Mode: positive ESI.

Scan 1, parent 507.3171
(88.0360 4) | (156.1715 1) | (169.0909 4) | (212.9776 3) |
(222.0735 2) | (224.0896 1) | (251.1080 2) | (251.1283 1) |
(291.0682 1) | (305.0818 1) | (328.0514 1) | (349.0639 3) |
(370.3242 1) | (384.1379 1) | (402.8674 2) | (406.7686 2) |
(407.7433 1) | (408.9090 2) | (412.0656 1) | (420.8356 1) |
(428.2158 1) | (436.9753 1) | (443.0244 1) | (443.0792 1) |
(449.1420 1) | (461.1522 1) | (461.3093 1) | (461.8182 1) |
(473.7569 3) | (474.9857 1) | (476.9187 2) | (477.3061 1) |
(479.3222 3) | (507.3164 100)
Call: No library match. No formula scored well. Losses from the precursor: CO to 479.3222, CH2O to 477.3061, CH2O2 to 461.3093. It comes off at 555 s.

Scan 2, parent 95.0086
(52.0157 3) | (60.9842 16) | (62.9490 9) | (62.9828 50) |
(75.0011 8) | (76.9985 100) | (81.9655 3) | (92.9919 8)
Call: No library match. No formula scored well. Losses from the precursor: H2O to 76.9985, CH4O to 62.9828. It comes off at 558 s.

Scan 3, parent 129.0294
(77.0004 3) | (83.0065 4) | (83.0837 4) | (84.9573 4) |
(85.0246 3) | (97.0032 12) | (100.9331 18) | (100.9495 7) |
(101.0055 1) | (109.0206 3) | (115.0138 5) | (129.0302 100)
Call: Likely inorganic or metal-containing ion. This scan alone may not settle the call. Estimated probability 0.69. It comes off at 563 s.

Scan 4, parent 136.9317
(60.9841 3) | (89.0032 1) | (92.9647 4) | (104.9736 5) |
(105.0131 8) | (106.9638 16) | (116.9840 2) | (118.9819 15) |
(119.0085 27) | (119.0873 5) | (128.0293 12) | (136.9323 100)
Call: Likely inorganic or metal-containing ion. This scan alone may not settle the call. Estimated probability 0.76. It comes off at 565 s.

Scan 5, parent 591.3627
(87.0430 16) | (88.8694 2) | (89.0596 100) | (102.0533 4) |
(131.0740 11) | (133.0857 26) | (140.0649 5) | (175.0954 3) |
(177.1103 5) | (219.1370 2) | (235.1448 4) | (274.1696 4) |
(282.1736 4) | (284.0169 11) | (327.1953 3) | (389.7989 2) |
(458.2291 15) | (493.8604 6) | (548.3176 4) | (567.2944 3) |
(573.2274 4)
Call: [M+H]+ of C26H54O14, probably HO-PEG13-OH, OCCOCCOCCOCCOCCOCCOCCOCCOCCOCCOCCOCCOCCO. This scan alone may not settle the call. Estimated probability 0.77. It comes off at 566 s.
Peaks: 133.0857 C6H13O3+ (piece *CCOCCOCCO); 89.0596 C4H9O2+ (piece *CCOCCO)
Possible structures for C26H54O14 [M+H]+ (probability): HO-PEG13-OH, OCCOCCOCCOCCOCCOCCOCCOCCOCCOCCOCCOCCOCCO: 77%; none of these: 23%

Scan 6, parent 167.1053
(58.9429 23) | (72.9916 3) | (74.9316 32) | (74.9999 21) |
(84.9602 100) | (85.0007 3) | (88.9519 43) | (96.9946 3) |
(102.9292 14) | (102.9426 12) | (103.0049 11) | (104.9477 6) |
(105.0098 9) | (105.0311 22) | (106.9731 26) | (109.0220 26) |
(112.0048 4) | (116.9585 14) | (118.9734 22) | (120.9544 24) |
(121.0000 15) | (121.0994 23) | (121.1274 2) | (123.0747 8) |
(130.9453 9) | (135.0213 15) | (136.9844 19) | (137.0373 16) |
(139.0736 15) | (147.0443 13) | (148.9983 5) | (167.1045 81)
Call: Ion formula probably C8H16NaO2+. Another ion of the same compound would help confirm this. Some main peaks are unassigned, so the spectrum may be mixed. It comes off at 567 s.

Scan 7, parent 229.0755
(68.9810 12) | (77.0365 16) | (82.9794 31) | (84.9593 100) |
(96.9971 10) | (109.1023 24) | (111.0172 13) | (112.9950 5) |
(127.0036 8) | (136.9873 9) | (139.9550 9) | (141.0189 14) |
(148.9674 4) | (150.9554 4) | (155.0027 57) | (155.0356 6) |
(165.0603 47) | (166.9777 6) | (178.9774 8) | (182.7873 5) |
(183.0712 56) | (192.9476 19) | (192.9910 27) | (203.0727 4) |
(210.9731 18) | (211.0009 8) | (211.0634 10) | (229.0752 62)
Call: Reads as calcium adduct ion (CaC9H17O4+). Estimated probability 0.60. It comes off at 569 s.

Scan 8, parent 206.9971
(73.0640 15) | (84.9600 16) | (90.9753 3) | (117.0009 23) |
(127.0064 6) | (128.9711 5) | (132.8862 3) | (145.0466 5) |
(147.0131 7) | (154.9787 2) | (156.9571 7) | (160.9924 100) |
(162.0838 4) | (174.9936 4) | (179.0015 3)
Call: Reads as calcium adduct ion (CaC8H7O4+). Estimated probability 0.54. It comes off at 575 s.

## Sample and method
Organism or sample type: Mus musculus
Acquired on: 6545 Q-TOF LC/MS
Health: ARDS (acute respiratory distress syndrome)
Extract: chloroform-methanol-water (1:3:1)
Latitude and longitude as deposited: 40.00 N, 83.02 W
Material: bronchoalveolar lavage fluid
Treatment: sham
Study: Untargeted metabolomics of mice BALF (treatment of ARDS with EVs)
